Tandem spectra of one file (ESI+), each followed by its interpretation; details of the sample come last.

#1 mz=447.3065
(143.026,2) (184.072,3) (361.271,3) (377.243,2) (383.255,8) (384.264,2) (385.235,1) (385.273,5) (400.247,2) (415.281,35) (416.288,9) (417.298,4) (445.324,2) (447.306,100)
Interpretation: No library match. Formula: undetermined. Neutral losses: CH2O to 417.298, CH4O to 415.281. Retention 7.7 min.

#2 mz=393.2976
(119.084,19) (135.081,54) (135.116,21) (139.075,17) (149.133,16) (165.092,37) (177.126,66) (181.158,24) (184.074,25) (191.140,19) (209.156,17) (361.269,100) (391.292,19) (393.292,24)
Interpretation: Ion formula probably C24H41O4+. This scan alone may not settle the call. Retention 7.7 min.

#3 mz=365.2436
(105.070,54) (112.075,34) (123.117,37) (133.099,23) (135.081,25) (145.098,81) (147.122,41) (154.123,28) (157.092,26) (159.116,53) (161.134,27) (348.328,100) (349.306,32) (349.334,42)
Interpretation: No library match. Formula: undetermined. Low-mass fragments fit 159.116 C12H15+, 154.123 C9H16NO+, 147.122 C5H15N4O+, 123.117 C9H15+, 105.070 C8H9+. Retention 7.9 min.

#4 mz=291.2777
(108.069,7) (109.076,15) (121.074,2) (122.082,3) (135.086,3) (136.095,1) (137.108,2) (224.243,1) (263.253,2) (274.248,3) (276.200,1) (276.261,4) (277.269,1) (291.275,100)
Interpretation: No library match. Ranked ion formulas (unconfirmed): C19H35N2+ (31% of fragment height). Top candidate: [M+H]+ of C19H34N2. Low-mass fragments fit 109.076 C6H9N2+. Retention 8.2 min.

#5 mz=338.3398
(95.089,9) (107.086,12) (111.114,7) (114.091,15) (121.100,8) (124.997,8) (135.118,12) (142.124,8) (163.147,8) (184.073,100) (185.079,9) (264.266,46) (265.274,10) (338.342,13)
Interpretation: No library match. Formula: undetermined. Low-mass fragments fit 121.100 C9H13+, 114.091 C6H12NO+, 107.086 C8H11+. Retention 8.2 min.

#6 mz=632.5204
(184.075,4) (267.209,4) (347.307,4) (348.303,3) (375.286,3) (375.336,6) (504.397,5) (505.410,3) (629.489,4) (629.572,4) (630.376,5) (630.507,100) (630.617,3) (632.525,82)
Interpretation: Ion formula probably C39H70NO5+. Retention 8.2 min.

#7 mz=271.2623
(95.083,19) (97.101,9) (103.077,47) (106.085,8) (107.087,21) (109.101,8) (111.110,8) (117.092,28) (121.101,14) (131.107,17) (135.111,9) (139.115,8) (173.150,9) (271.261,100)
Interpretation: Ion formula C17H35O2+; adduct and structure open. Retention 8.3 min.

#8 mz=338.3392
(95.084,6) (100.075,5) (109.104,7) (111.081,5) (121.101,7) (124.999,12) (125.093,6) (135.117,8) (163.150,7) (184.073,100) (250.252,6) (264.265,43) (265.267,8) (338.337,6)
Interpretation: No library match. Formula: undetermined. Low-mass fragments fit 135.117 C10H15+, 121.101 C9H13+. Retention 8.4 min.

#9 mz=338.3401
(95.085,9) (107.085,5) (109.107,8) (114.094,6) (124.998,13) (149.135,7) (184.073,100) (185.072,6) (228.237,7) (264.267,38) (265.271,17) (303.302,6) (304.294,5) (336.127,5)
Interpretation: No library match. Formula: undetermined. Low-mass fragments fit 107.085 C8H11+, 95.085 C7H11+. Retention 8.4 min.

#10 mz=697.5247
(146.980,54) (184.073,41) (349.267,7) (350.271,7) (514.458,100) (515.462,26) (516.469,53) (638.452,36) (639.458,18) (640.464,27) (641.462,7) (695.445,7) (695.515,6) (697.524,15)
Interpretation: Ion C37H75N2NaO6P+, likely [M+Na]+ of C37H75N2O6P; structure open. Estimated probability 0.86. Retention 8.4 min.
Assigned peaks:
697.524: precursor
641.462: C33H67N2NaO6P+ (C4H8 lost)
640.464: C34H68NNaO6P+ (C3H7N lost)
638.452: C34H66NNaO6P+ (C3H9N lost)

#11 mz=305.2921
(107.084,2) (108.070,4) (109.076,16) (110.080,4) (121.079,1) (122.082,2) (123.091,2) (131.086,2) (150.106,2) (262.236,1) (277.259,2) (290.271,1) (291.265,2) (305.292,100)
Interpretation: Ion formula probably C20H37N2+. This scan alone may not settle the call. Estimated probability 0.83. Retention 8.5 min.
Chance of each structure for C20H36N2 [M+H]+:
0.31 4-N-tetradecylbenzene-1,4-diamine, CCCCCCCCCCCCCCNc1ccc(N)cc1
0.69 not listed
Assigned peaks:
305.292: precursor
123.091: C7H11N2+ (C13H26 lost)
122.082: C7H10N2+•
109.076: C6H9N2+ (C14H28 lost)
107.084: C8H11+ (C12H26N2 lost)

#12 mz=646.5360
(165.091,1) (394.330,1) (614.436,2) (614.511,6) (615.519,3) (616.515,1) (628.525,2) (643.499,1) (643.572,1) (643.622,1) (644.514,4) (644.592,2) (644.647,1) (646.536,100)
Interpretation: Ion formula probably C40H72NO5+. This scan alone may not settle the call. Retention 8.5 min.

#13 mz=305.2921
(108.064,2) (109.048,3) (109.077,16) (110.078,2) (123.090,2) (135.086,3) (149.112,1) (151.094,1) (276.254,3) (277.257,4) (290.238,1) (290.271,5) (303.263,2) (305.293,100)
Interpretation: Ion formula probably C20H37N2+. This scan alone may not settle the call. Retention 8.5 min.

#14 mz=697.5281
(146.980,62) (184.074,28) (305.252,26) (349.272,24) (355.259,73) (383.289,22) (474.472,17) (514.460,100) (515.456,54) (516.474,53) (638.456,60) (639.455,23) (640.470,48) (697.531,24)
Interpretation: Ion C37H75N2NaO6P+, likely [M+Na]+ of C37H75N2O6P; structure open. This scan alone may not settle the call. Estimated probability 0.72. Retention 8.5 min.

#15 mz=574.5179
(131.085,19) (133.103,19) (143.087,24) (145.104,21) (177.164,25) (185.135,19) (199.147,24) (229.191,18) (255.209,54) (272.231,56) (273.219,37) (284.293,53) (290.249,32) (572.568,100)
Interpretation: Ion C37H68NO3+, likely [M+H]+ of C37H67NO3; structure open. Retention 8.5 min.

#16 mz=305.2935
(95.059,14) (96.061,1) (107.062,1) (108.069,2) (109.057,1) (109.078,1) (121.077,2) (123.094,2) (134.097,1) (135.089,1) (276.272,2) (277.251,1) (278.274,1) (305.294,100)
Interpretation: Ion formula probably C20H37N2+. This scan alone may not settle the call. Estimated probability 0.81. Retention 8.6 min.
Chance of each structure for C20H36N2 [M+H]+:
0.31 4-N-tetradecylbenzene-1,4-diamine, CCCCCCCCCCCCCCNc1ccc(N)cc1
0.69 not listed
Assigned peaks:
305.294: precursor
134.097: C9H12N+ (C11H25N lost)
108.069: C6H8N2+•
95.059: C5H7N2+

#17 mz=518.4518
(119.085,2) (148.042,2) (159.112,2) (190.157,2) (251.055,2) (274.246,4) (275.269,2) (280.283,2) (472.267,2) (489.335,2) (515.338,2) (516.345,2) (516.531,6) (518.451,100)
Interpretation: Ion formula C31H61NNaO3+; adduct and structure open. Another ion of the same compound would help confirm this. Retention 8.7 min.

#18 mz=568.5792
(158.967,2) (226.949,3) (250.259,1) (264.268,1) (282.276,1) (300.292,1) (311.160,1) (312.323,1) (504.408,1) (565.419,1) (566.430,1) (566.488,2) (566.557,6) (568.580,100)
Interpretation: Likely inorganic or metal-containing ion. This scan alone may not settle the call. Estimated probability 0.76. Retention 8.8 min.

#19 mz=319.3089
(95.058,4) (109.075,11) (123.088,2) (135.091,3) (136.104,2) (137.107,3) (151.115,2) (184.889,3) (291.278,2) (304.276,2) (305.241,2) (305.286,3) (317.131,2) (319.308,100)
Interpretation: Ion formula probably C21H39N2+. Retention 8.8 min.

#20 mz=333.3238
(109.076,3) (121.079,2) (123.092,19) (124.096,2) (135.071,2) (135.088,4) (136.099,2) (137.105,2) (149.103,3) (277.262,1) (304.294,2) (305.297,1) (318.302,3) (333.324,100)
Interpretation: Ion C22H41N2+, likely [M+H]+ of C22H40N2; structure open. Estimated probability 0.77. Retention 8.9 min.
Assigned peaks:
333.324: precursor
318.302: C21H38N2+•
277.262: C18H33N2+ (C4H8 lost)
136.099: C8H12N2+•
123.092: C7H11N2+
109.076: C6H9N2+

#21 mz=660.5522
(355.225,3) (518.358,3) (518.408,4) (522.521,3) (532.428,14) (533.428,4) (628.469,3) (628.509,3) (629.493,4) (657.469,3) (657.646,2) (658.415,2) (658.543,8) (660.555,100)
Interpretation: Ion formula probably C41H74NO5+. Retention 9.0 min.

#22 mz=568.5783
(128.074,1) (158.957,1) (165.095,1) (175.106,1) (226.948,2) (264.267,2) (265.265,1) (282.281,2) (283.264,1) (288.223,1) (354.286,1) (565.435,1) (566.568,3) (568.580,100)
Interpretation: Likely inorganic or metal-containing ion. This scan alone may not settle the call. Estimated probability 0.68. Retention 9.0 min.

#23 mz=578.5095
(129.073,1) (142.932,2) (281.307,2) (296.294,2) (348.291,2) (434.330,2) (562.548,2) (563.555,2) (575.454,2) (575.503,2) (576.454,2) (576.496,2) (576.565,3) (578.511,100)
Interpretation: Ion formula C34H69NNaO4+; adduct and structure open. Another ion of the same compound would help confirm this. Retention 9.0 min.

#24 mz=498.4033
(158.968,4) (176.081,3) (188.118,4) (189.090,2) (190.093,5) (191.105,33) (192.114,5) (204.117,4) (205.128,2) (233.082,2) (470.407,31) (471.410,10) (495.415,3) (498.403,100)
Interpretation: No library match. Ranked ion formulas (unconfirmed): C31H52N3O2+ (55% of fragment height). Neutral losses: CO to 470.407. Retention 9.1 min.

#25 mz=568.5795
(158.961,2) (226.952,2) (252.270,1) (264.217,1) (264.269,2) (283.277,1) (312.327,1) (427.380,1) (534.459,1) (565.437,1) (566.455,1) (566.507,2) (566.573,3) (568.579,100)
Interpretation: Likely inorganic or metal-containing ion. This scan alone may not settle the call. Estimated probability 0.62. Retention 9.1 min.

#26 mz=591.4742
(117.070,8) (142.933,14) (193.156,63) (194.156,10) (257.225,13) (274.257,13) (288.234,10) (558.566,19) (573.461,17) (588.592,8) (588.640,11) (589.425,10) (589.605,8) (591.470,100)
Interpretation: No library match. Formula: undetermined. Neutral losses: H2O to 573.461. Low-mass fragments fit 117.070 C9H9+. Retention 9.1 min.

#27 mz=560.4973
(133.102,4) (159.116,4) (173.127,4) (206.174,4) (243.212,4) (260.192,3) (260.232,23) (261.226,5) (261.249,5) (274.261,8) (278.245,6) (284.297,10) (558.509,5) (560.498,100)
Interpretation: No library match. Formula: undetermined. Low-mass fragments fit 159.116 C12H15+. Retention 9.3 min.

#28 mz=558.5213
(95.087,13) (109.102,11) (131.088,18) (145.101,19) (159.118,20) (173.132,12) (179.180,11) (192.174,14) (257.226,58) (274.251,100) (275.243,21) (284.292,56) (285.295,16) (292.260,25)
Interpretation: A weak lead: Cer 37:3;O2, C37H69NO3, [M+H-H2O]+. Estimated probability 0.57. Retention 9.4 min.
Assigned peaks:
284.292: C18H38NO+
274.251: C19H32N+
257.226: C19H29+
192.174: C13H22N+
179.180: C13H23+
173.132: C13H17+
145.101: C11H13+
109.102: C8H13+

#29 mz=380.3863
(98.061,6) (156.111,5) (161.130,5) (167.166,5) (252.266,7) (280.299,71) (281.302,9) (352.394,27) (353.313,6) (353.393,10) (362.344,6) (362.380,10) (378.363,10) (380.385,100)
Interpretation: Ion formula probably C25H50NO+. Estimated probability 0.81. Retention 9.5 min.
Assigned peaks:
380.385: precursor
352.394: C24H50N+ (CO lost)
280.299: C19H38N+ (C6H12O lost)
252.266: C17H34N+ (C8H16O lost)
98.061: C5H8NO+

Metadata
Source given for the study: animalia
Instrument: maXis
Preparation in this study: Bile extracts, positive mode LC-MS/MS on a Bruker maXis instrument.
Material: bile
Method: positive mode LC-MS/MS, maXis
Dataset: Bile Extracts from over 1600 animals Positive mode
